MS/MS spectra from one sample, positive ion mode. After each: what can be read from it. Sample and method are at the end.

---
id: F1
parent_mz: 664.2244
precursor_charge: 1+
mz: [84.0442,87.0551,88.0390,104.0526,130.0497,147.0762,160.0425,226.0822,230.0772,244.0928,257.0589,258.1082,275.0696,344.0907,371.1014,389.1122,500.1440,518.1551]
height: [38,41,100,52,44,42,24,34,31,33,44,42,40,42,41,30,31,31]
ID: Low-mass fragments fit 147.0762 C5H11N2O3+, 130.0497 C5H8NO3+, 88.0390 C3H6NO2+, 87.0551 C3H7N2O+, 84.0442 C4H6NO+. Commonly read as 84.0442 (glutamate or glutamine fragment), though other structures fit. Formula: undetermined. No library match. RT 120 s.

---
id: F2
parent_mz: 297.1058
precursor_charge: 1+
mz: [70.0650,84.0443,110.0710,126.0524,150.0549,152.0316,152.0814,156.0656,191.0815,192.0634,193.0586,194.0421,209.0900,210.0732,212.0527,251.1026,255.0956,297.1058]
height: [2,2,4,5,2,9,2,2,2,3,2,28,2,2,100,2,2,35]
ion: [null,null,null,"C4H9NNaO2+ loss of C7H9NO4",null,"C5H7NNaO3+ loss of C6H11NO3",null,null,null,null,null,"C7H9NNaO4+ loss of C4H9NO2",null,null,"C7H11NNaO5+ loss of C4H7NO",null,null,"C11H18N2NaO6+ precursor"]
ID: Ion C11H18N2NaO6+, likely [M+Na]+ of C11H18N2O6; structure open. This scan alone may not settle the call. RT 118 s.

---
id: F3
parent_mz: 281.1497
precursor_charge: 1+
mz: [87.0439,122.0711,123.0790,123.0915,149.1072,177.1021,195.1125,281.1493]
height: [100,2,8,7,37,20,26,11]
ion: ["C4H7O2+ loss of C10H14N2O2",null,null,"C7H11N2+ loss of C7H10O4","C9H13N2+ loss of C5H8O4","C10H13N2O+ loss of C4H8O3","C10H15N2O2+ loss of C4H6O2","C14H21N2O4+ precursor"]
ID: Likely Val-Tyr, CC(C)C(N)C(=O)NC(Cc1ccc(O)cc1)C(=O)O or a close isomer (C14H20N2O4, [M+H]+). This scan alone may not settle the call. RT 109 s.
Possible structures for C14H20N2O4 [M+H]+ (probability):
  Val-Tyr, CC(C)C(N)C(=O)NC(Cc1ccc(O)cc1)C(=O)O 0.46
  CCCC(N)C(=O)NC(Cc1ccc(O)cc1)C(=O)O 0.03
  other 0.51

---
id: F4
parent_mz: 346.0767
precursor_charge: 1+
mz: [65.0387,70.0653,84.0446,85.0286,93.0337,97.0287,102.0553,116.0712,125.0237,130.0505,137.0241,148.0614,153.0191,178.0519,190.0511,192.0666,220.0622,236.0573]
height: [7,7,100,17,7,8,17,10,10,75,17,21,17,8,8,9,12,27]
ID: Low-mass fragments fit 148.0614 C6H6N5+, 125.0237 C6H5O3+, 102.0553 C4H8NO2+, 97.0287 C5H5O2+, 93.0337 C6H5O+, 85.0286 C4H5O2+, 84.0446 C4H6NO+, 70.0653 C4H8N+, 65.0387 C5H5+. Commonly read as 84.0446 (glutamate or glutamine fragment), though other structures fit. Formula: undetermined. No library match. RT 108 s.

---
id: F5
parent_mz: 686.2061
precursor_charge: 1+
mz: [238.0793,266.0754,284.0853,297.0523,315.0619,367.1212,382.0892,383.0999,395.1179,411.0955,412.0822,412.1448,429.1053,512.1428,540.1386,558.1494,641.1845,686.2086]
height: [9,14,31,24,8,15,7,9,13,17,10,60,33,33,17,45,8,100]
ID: Neutral losses: CH3NO to 641.1845. Candidate ion formulas, none certain: C31H37NNaO15+ 0.19. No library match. RT 121 s.

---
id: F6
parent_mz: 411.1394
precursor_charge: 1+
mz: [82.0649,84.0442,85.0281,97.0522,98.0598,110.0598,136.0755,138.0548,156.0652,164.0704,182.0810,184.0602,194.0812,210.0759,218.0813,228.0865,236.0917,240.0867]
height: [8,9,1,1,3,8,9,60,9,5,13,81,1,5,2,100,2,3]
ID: Candidate ion formulas, none certain: C18H23N2O9+ 0.73. Top candidate: [M+H]+ of C18H22N2O9. Under C18H23N2O9+: peaks explained: 228.0865 C10H14NO5+, 210.0759 C10H12NO4+, 184.0602 C8H10NO4+, 182.0810 C9H12NO3+, 164.0704 C9H10NO2+, 156.0652 C7H10NO3+, 138.0548 C7H8NO2+, 136.0755 C8H10NO+, 110.0598 C6H8NO+, 84.0442 C4H6NO+, 82.0649 C5H8N+. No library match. RT 116 s.

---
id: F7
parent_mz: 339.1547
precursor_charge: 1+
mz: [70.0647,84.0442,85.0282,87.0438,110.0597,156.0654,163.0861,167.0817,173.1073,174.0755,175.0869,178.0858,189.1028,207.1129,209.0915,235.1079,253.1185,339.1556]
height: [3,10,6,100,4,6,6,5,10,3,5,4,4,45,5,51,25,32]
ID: Neutral losses: C5H8O4 to 207.1129. Candidate ion formulas, none certain: C16H23N2O6+ 0.66. Top candidate: [M+H]+ of C16H22N2O6. Under C16H23N2O6+: main product ions: 253.1185 C12H17N2O4+, 235.1079 C12H15N2O3+, 209.0915 C10H13N2O3+, 207.1129 C11H15N2O2+, 189.1028 C11H13N2O+, 178.0858 C10H12NO2+, 175.0869 C10H11N2O+, 173.1073 C11H13N2+, 167.0817 C8H11N2O2+, 163.0861 C9H11N2O+, 156.0654 C7H10NO3+, 110.0597 C6H8NO+, 87.0438 C4H7O2+, 85.0282 C4H5O2+, 84.0442 C4H6NO+. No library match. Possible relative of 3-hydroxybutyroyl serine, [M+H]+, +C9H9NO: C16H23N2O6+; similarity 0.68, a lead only. RT 115 s.

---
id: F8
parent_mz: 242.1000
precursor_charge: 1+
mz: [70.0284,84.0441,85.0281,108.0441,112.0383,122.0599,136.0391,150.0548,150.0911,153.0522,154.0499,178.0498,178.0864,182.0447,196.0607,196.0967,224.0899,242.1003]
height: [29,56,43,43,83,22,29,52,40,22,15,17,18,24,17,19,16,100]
ion: ["C3H4NO+ loss of C6H13NaO4","C4H6NO+ loss of C5H11NaO4","C4H5O2+ loss of C5H12NNaO3","C6H6NO+ loss of C3H11NaO4","C5H6NO2+ loss of C4H11NaO3","C7H8NO+ loss of C2H9NaO4","C7H6NO2+ loss of C2H11NaO3","C8H8NO2+ loss of CH9NaO3","C9H12NO+ loss of H5NaO4","C6H10NaO3+ loss of C3H7NO2","C7H8NO3+ loss of C2H9NaO2",null,null,null,null,null,"C9H15NNaO4+ loss of H2O","C9H17NNaO5+ precursor"]
ID: [M+Na]+ of C9H17NO5, probably pantothenic acid, CC(C)(CO)C(O)C(=O)NCCC(=O)O. This scan alone may not settle the call. RT 117 s.
Possible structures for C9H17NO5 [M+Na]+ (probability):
  pantothenic acid, CC(C)(CO)C(O)C(=O)NCCC(=O)O 0.74
  other 0.26

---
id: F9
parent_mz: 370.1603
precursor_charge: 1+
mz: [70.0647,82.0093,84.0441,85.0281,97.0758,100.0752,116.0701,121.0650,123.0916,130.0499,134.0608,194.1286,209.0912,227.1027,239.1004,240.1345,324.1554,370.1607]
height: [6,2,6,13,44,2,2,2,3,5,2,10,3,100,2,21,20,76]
ion: ["C4H8N+",null,"C4H6NO+","C4H5O2+","C5H9N2+",null,null,null,null,"C5H8NO3+",null,"C10H16N3O+ loss of C6H8O6",null,"C10H15N2O4+ loss of C6H9NO3",null,"C11H18N3O3+ loss of C5H6O4","C15H22N3O5+ loss of CH2O2","C16H24N3O7+ precursor"]
ID: Best ion formula, uncertain: C16H24N3O7+. RT 107 s.

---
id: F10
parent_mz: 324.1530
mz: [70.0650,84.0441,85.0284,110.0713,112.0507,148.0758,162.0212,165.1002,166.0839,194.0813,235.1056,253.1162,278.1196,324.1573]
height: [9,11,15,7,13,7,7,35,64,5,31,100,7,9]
ion: ["C4H8N+","C4H6NO+","C4H5O2+","C5H8N3+","C4H6N3O+","C9H10NO+ loss of C4H13N2NaO4",null,"C7H14N2NaO+ loss of C6H9NO4","C7H13NNaO2+ loss of C6H10N2O3","C10H12NO3+ loss of C3H11N2NaO2","C10H16N2NaO3+ loss of C3H7NO2","C10H18N2NaO4+ loss of C3H5NO",null,null]
ID: Ion C13H23N3NaO5+, likely [M+Na]+ of C13H23N3O5; structure open. RT 113 s.
Possible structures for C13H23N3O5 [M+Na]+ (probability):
  (Ac)2-Lys-Ala, CC(=O)NCCCCC(NC(C)=O)C(=O)NC(C)C(=O)O 0.15
  other 0.85

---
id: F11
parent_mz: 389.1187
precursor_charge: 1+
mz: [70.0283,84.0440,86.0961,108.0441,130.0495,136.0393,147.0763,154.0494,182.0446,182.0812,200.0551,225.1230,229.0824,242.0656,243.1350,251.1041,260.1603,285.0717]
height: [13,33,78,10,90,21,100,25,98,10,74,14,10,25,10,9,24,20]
ion: ["C3H4NO+","C4H6NO+","C5H12N+","C6H6NO+","C5H8NO3+","C7H6NO2+","C5H11N2O3+","C7H8NO3+","C8H8NO4+","C9H12NO3+","C8H10NO5+ loss of C7H11NO5","C11H17N2O3+ loss of C4H4O7","C9H13N2O5+ loss of C6H8O5","C10H12NO6+ loss of C5H9NO4",null,null,null,"C11H13N2O7+ loss of C4H8O3"]
ID: Ion C15H21N2O10+, likely [M+H]+ of C15H20N2O10; structure open. RT 117 s.

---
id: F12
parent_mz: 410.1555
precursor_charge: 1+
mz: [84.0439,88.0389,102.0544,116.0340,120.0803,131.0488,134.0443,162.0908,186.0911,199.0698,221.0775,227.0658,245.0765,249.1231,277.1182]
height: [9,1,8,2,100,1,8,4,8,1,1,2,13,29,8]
ion: ["C4H6NO+",null,"C4H8NO2+",null,"C8H10N+",null,"C4H8NO4+",null,"C12H12NO+",null,null,null,"C9H13N2O6+ loss of C9H11NO2","C13H17N2O3+ loss of C5H7NO5","C14H17N2O4+ loss of C4H7NO4"]
ID: Likely Phe-Glu-Asp, NC(Cc1ccccc1)C(=O)NC(CCC(=O)O)C(=O)NC(CC(=O)O)C(=O)O or a close isomer (C18H23N3O8, [M+H]+). RT 121 s.
Possible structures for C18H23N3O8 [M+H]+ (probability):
  Phe-Glu-Asp, NC(Cc1ccccc1)C(=O)NC(CCC(=O)O)C(=O)NC(CC(=O)O)C(=O)O 0.71
  other 0.29

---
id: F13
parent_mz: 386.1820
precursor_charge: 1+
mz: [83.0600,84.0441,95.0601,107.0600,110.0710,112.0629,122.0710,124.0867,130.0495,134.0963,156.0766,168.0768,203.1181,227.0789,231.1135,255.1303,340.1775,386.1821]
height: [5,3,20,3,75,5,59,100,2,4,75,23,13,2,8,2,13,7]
ion: ["C4H7N2+",null,"C5H7N2+",null,"C5H8N3+",null,"C6H8N3+","C6H10N3+",null,"C9H12N+","C6H10N3O2+","C7H10N3O2+","C12H15N2O+ loss of C7H9N3O3",null,null,null,null,"C19H24N5O4+ precursor"]
ID: Best ion formula, uncertain: C19H24N5O4+. RT 112 s.

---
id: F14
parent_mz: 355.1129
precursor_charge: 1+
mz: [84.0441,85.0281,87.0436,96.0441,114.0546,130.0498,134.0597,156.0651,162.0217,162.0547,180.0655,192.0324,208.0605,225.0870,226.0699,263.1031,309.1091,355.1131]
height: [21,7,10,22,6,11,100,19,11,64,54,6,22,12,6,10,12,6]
ion: ["C4H6NO+","C4H5O2+","C4H7O2+","C5H6NO+","C5H8NO2+","C5H8NO3+","C8H8NO+","C7H10NO3+ loss of C8H9NO5",null,"C9H8NO2+ loss of C6H11NO6","C9H10NO3+ loss of C6H9NO5",null,"C10H10NO4+ loss of C5H9NO4","C10H13N2O4+ loss of C5H6O4","C10H12NO5+ loss of C5H7NO3","C13H15N2O4+ loss of C2H4O4",null,"C15H19N2O8+ precursor"]
ID: Best ion formula, uncertain: C15H19N2O8+. RT 107 s.

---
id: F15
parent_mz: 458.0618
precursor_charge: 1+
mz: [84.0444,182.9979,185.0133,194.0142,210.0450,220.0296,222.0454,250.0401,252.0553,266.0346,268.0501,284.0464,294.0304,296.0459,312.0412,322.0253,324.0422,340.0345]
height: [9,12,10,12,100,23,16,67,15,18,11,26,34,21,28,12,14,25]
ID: Low-mass fragments fit 84.0444 C4H6NO+. Formula: undetermined. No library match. RT 110 s.

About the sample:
Organism or sample type: Amycolatopsis japonicum
MS platform: Orbitrap ID-X
Preparation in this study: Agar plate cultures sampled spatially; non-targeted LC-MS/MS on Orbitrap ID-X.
Setting: agar plate
Title: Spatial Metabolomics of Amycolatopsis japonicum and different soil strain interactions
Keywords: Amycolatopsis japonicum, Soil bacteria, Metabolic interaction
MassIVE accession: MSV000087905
